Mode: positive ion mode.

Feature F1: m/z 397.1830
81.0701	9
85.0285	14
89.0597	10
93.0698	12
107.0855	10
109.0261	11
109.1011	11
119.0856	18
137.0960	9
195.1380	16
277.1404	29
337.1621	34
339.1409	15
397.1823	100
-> Mass differences fit C2H4O2 to 337.1621. Low-mass fragments fit 137.0960 C9H13O+, 119.0856 C9H11+, 109.1011 C8H13+, 107.0855 C8H11+, 93.0698 C7H9+, 89.0597 C4H9O2+, 85.0285 C4H5O2+, 81.0701 C6H9+. It comes off at 4.1 min.

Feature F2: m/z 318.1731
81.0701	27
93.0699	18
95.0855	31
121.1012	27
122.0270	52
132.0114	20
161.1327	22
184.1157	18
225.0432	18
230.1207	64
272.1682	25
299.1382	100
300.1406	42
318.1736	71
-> Ion C15H28NO4S+, likely [M+H]+ of C15H27NO4S; structure open. A better scan would help confirm this. It comes off at 4.1 min.
Peaks:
81.0701 C6H9+
93.0699 C7H9+
95.0855 C7H11+
122.0270 C3H8NO2S+
132.0114 C4H6NO2S+
161.1327 C12H17+
184.1157 C10H18NS+
230.1207 C11H20NO2S+ (loss of C4H8O2)
272.1682 C14H26NO2S+ (loss of CH2O2)
318.1736 C15H28NO4S+ precursor

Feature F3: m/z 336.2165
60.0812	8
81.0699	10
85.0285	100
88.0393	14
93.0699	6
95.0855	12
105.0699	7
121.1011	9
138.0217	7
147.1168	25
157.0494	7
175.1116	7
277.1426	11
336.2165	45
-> Tentatively the lipid CAR 12:4 (C19H29NO4, [M+H]+). It comes off at 4.2 min.
Peaks:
60.0812 C3H10N+
81.0699 C6H9+
85.0285 C4H5O2+
88.0393 C3H6NO2+
93.0699 C7H9+
95.0855 C7H11+
105.0699 C8H9+
147.1168 C11H15+
157.0494 C7H9O4+
175.1116 C12H15O+
277.1426 C16H21O4+ (loss of C3H9N)
336.2165 C19H30NO4+ precursor

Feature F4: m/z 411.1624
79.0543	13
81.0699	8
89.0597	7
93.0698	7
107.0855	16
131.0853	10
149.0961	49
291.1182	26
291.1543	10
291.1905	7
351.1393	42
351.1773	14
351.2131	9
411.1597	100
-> Low-mass fragments fit 149.0961 C10H13O+, 131.0853 C10H11+, 107.0855 C8H11+, 93.0698 C7H9+, 89.0597 C4H9O2+, 81.0699 C6H9+, 79.0543 C6H7+. It comes off at 4.2 min.

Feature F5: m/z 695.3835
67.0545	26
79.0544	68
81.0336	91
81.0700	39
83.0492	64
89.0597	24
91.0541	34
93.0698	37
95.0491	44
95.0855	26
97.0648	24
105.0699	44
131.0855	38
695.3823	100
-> Ion C31H60NaO15+, likely [M+Na]+ of C31H60O15; structure open. This ion alone may not settle the call. It comes off at 4.2 min.
Peaks:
67.0545 C5H7+
79.0544 C6H7+
81.0336 C5H5O+
81.0700 C6H9+
83.0492 C5H7O+
89.0597 C4H9O2+
91.0541 C7H7+
93.0698 C7H9+
95.0491 C6H7O+
95.0855 C7H11+
97.0648 C6H9O+
105.0699 C8H9+
131.0855 C10H11+
695.3823 C31H60NaO15+ precursor

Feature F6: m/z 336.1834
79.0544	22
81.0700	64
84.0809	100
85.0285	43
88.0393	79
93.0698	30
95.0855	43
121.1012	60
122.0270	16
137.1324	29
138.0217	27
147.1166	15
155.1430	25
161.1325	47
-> Best ion formula, uncertain: C15H30NO5S+. It comes off at 4.2 min.
Peaks:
79.0544 C6H7+
81.0700 C6H9+
84.0809 C5H10N+
85.0285 C4H5O2+
88.0393 C3H6NO2+
93.0698 C7H9+
95.0855 C7H11+
122.0270 C3H8NO2S+
137.1324 C10H17+
138.0217 C3H8NO3S+
147.1166 C11H15+
155.1430 C10H19O+
161.1325 C12H17+

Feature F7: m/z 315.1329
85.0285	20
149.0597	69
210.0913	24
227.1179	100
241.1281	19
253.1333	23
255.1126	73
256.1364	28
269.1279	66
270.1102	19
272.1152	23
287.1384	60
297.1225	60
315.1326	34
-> Reads as metal adduct ion. It comes off at 4.2 min.

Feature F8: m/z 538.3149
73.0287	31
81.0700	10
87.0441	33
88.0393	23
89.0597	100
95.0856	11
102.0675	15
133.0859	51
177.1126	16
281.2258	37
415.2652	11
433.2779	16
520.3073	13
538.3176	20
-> Tentative formulas, best first: C27H49NNaO6S+ (97% of fragment height). Low-mass fragments fit 95.0856 C7H11+, 89.0597 C4H9O2+, 88.0393 C3H6NO2+, 87.0441 C4H7O2+, 81.0700 C6H9+, 73.0287 C3H5O2+. It comes off at 4.2 min.

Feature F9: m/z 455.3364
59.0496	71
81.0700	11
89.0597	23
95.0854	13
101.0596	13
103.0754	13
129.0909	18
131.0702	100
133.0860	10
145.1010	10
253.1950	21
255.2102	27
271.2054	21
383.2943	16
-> Tentative formulas, best first: C26H47O6+ (83% of fragment height). If right, neutral C26H46O6, [M+H]+. If C26H47O6+: fragment formulas: 383.2943 C26H39O2+, 145.1010 C11H13+, 131.0702 C6H11O3+, 129.0909 C7H13O2+, 103.0754 C5H11O2+, 101.0596 C5H9O2+, 95.0854 C7H11+, 81.0700 C6H9+, 59.0496 C3H7O+. It comes off at 4.2 min.

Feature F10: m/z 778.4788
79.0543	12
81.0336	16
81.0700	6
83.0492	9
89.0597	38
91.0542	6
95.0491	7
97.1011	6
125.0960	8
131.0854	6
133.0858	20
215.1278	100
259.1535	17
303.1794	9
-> Ion C35H72NO17+, likely [M+NH4]+ of C35H68O17; structure open. It comes off at 4.2 min.
Peaks:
79.0543 C6H7+
81.0336 C5H5O+
81.0700 C6H9+
83.0492 C5H7O+
89.0597 C4H9O2+
91.0542 C7H7+
95.0491 C6H7O+
97.1011 C7H13+
125.0960 C8H13O+
131.0854 C10H11+
215.1278 C11H19O4+
259.1535 C13H23O5+
303.1794 C15H27O6+
Ranked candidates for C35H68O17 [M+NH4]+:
O=C(O)CCCCCCCC(=O)OCCOCCOCCOCCOCCOCCOCCOCCOCCOCCOCCOCCOCCO (in silico), p=0.22
none of these, p=0.78

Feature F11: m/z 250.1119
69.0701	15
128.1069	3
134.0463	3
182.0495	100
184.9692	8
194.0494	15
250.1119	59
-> [M+H]+ of C11H15N5S; best candidate, uncertain: N-(3-methylbut-2-enyl)-2-methylsulfanyl-7H-purin-6-amine, CSc1nc(NCC=C(C)C)c2[nH]cnc2n1. It comes off at 4.3 min.
Peaks:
69.0701 C5H9+
182.0495 C6H8N5S+ (loss of C5H8)
194.0494 C7H8N5S+ (loss of C4H8)
250.1119 C11H16N5S+ precursor
Ranked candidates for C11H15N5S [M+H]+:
N-(3-methylbut-2-enyl)-2-methylsulfanyl-7H-purin-6-amine, CSc1nc(NCC=C(C)C)c2[nH]cnc2n1, p=0.59
none of these, p=0.41

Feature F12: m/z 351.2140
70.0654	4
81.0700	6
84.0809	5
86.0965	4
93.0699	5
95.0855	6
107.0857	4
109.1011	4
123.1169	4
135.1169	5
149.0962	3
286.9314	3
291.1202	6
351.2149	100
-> Low-mass fragments fit 149.0962 C10H13O+, 135.1169 C10H15+, 123.1169 C9H15+, 109.1011 C8H13+, 107.0857 C8H11+, 95.0855 C7H11+, 93.0699 C7H9+, 86.0965 C5H12N+, 84.0809 C5H10N+, 81.0700 C6H9+, 70.0654 C4H8N+. It comes off at 4.3 min.

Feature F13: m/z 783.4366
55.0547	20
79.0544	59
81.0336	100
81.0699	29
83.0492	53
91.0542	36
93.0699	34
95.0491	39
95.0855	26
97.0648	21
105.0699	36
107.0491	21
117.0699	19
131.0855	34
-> Best ion formula, uncertain: C35H68NaO17+. This ion alone may not settle the call. It comes off at 4.3 min.
Peaks:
55.0547 C4H7+
79.0544 C6H7+
81.0336 C5H5O+
81.0699 C6H9+
83.0492 C5H7O+
91.0542 C7H7+
93.0699 C7H9+
95.0491 C6H7O+
95.0855 C7H11+
97.0648 C6H9O+
105.0699 C8H9+
107.0491 C7H7O+
117.0699 C9H9+
131.0855 C10H11+

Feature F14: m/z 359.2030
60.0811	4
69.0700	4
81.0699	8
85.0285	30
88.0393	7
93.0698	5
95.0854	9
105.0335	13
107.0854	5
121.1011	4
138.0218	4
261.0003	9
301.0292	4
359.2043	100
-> Best ion formula, uncertain: C16H32NaO7+. This ion alone may not settle the call. It comes off at 4.3 min.
Peaks:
69.0700 C5H9+
81.0699 C6H9+
85.0285 C4H5O2+
93.0698 C7H9+
95.0854 C7H11+
105.0335 C7H5O+
107.0854 C8H11+
359.2043 C16H32NaO7+ precursor

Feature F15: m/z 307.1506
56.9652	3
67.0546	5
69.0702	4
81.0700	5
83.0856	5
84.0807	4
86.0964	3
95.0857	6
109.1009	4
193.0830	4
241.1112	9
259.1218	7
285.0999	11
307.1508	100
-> Low-mass fragments fit 109.1009 C8H13+, 95.0857 C7H11+, 86.0964 C5H12N+, 84.0807 C5H10N+, 83.0856 C6H11+, 81.0700 C6H9+, 69.0702 C5H9+, 67.0546 C5H7+. It comes off at 4.3 min.

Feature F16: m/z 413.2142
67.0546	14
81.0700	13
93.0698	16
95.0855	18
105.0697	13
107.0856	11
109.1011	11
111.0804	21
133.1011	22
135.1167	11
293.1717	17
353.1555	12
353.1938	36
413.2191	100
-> Mass differences fit C2H4O2 to 353.1938. Low-mass fragments fit 135.1167 C10H15+, 111.0804 C7H11O+, 109.1011 C8H13+, 107.0856 C8H11+, 105.0697 C8H9+, 95.0855 C7H11+, 93.0698 C7H9+, 81.0700 C6H9+, 67.0546 C5H7+. It comes off at 4.3 min.

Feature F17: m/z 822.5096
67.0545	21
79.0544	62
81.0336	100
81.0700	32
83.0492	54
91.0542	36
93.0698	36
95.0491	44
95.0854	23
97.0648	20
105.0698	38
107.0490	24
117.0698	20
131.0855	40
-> Best ion formula, uncertain: C48H72NO10+. This ion alone may not settle the call. It comes off at 4.3 min.
Peaks:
67.0545 C5H7+
79.0544 C6H7+
81.0336 C5H5O+
81.0700 C6H9+
83.0492 C5H7O+
91.0542 C7H7+
93.0698 C7H9+
95.0491 C6H7O+
95.0854 C7H11+
97.0648 C6H9O+
105.0698 C8H9+
107.0490 C7H7O+
117.0698 C9H9+
131.0855 C10H11+

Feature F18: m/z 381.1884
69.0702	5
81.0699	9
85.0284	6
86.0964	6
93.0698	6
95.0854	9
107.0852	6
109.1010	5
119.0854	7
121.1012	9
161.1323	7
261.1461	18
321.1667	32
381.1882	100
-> Mass differences fit C2H4O2 to 321.1667. Low-mass fragments fit 161.1323 C12H17+, 119.0854 C9H11+, 109.1010 C8H13+, 107.0852 C8H11+, 95.0854 C7H11+, 93.0698 C7H9+, 86.0964 C5H12N+, 85.0284 C4H5O2+, 81.0699 C6H9+, 69.0702 C5H9+. It comes off at 4.3 min.

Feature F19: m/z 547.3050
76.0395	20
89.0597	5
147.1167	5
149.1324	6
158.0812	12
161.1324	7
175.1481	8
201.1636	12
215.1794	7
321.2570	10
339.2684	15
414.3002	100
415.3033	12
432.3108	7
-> The ion is C26H47N2O8S+. It comes off at 4.3 min.

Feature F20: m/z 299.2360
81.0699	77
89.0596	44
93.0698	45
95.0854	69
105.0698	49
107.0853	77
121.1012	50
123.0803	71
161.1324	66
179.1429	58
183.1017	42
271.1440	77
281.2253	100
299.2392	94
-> [M+H-H2O]+ of C21H32O2; best candidate, uncertain: 5beta-pregnan-3,20-dione, CC(=O)C1CCC2C3CCC4CC(=O)CCC4(C)C3CCC12C. It comes off at 4.4 min.
Peaks:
81.0699 C6H9+
93.0698 C7H9+
95.0854 C7H11+
105.0698 C8H9+
107.0853 C8H11+
123.0803 C8H11O+
161.1324 C12H17+
179.1429 C12H19O+
281.2253 C21H29+ (loss of H2O)
299.2392 C21H31O+ precursor
Ranked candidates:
5beta-pregnan-3,20-dione, CC(=O)C1CCC2C3CCC4CC(=O)CCC4(C)C3CCC12C as [M+H-H2O]+, p=0.57
C=C1CCCCC1=CC=C1CCCC2(C)C(C(C)=O)CCC12 as [M+H]+, p=0.09
CC(=O)C1=CCC2C3CCC4CC=CCC4(C)C3CCC12C as [M+H]+, p=0.05
CC(=O)C1(O)CCC2C3CCC4CC(O)CCC4(C)C3CCC21C as [M+H-2H2O]+, p=0.04
none of these, p=0.25

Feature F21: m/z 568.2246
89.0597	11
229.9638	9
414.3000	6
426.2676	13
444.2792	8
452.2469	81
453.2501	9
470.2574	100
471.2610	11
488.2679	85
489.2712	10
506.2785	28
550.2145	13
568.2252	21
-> Tentative formulas, best first: C20H44NO13P2+ (89% of fragment height). Mass differences fit H2O to 550.2145, SO3 to 488.2679. Low-mass fragments fit 89.0597 C4H9O2+. It comes off at 4.4 min.

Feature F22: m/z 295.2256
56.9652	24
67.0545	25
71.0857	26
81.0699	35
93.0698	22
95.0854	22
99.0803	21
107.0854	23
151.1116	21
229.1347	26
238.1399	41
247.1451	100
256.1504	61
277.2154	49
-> Best ion formula, uncertain: C18H31O3+. It comes off at 4.4 min.
Peaks:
67.0545 C5H7+
71.0857 C5H11+
81.0699 C6H9+
93.0698 C7H9+
95.0854 C7H11+
99.0803 C6H11O+
107.0854 C8H11+
151.1116 C10H15O+
277.2154 C18H29O2+ (loss of H2O)

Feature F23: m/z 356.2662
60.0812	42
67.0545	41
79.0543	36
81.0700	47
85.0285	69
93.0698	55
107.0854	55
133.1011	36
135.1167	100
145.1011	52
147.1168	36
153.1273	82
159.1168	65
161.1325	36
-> Low-mass fragments fit 161.1325 C12H17+, 159.1168 C12H15+, 153.1273 C10H17O+, 147.1168 C11H15+, 145.1011 C11H13+, 135.1167 C10H15+, 107.0854 C8H11+, 93.0698 C7H9+, 85.0285 C4H5O2+, 81.0700 C6H9+, 79.0543 C6H7+, 67.0545 C5H7+, 60.0812 C3H10N+. It comes off at 4.4 min.

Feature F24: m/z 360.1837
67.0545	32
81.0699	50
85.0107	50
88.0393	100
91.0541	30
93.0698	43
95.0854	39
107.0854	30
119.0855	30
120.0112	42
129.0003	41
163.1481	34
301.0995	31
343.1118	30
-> Best ion formula, uncertain: C17H30NO5S+. It comes off at 4.4 min.
Peaks:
67.0545 C5H7+
81.0699 C6H9+
85.0107 C4H5S+
88.0393 C3H6NO2+
91.0541 C7H7+
93.0698 C7H9+
95.0854 C7H11+
107.0854 C8H11+
119.0855 C9H11+
120.0112 C3H6NO2S+
129.0003 C5H5O2S+
163.1481 C12H19+

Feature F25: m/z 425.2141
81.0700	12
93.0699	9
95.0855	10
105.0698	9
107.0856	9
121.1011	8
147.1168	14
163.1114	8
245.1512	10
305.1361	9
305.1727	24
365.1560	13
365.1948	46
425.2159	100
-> Mass differences fit C2H4O2 to 365.1948, C6H12O6 to 245.1512. Low-mass fragments fit 147.1168 C11H15+, 107.0856 C8H11+, 105.0698 C8H9+, 95.0855 C7H11+, 93.0699 C7H9+, 81.0700 C6H9+. It comes off at 4.5 min.

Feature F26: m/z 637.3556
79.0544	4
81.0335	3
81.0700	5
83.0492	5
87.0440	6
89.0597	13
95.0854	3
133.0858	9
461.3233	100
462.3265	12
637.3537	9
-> Ion C32H54NaO11+, likely [M+Na]+ of C32H54O11; structure open. This ion alone may not settle the call. It comes off at 4.5 min.
Peaks:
79.0544 C6H7+
81.0700 C6H9+
83.0492 C5H7O+
87.0440 C4H7O2+
89.0597 C4H9O2+
461.3233 C26H46NaO5+
637.3537 C32H54NaO11+ precursor

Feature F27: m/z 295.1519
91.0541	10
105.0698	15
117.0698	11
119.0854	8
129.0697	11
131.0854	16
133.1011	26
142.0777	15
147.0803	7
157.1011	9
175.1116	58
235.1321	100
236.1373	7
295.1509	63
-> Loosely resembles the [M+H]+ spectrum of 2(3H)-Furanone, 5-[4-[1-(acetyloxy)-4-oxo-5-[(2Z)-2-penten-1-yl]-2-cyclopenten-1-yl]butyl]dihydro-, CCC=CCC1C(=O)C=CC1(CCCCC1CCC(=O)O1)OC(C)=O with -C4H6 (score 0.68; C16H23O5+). Mass differences fit C2H4O2 to 235.1321. Low-mass fragments fit 157.1011 C12H13+, 131.0854 C10H11+, 129.0697 C10H9+, 119.0854 C9H11+, 117.0698 C9H9+, 105.0698 C8H9+, 91.0541 C7H7+. It comes off at 4.5 min.

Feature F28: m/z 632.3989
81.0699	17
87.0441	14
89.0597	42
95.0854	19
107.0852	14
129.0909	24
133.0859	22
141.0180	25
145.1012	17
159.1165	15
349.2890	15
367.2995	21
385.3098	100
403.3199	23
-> Ion C32H58NO11+, likely [M+NH4]+ of C32H54O11; structure open. Class: Steroids and steroid derivatives. It comes off at 4.5 min.
Peaks:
81.0699 C6H9+
87.0441 C4H7O2+
89.0597 C4H9O2+
95.0854 C7H11+
107.0852 C8H11+
129.0909 C7H13O2+
141.0180 C6H5O4+
145.1012 C11H13+
159.1165 C12H15+
403.3199 C26H43O3+

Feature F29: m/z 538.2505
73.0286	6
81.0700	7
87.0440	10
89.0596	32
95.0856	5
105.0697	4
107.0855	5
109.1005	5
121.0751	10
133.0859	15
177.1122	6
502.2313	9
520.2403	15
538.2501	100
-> Tentative formulas, best first: C27H37N3NaO7+ (94% of fragment height). Mass differences fit H2O to 520.2403, 2 H2O to 502.2313. Low-mass fragments fit 109.1005 C8H13+, 107.0855 C8H11+, 105.0697 C8H9+, 95.0856 C7H11+, 89.0596 C4H9O2+, 87.0440 C4H7O2+, 81.0700 C6H9+, 73.0286 C3H5O2+. It comes off at 4.5 min.

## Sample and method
Sample origin: Homo sapiens
Mass spectrometer: Q Exactive
Study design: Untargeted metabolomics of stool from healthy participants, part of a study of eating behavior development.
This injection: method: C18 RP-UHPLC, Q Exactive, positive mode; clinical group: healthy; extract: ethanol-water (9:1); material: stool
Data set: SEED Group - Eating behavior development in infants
Tags: Metabolomics
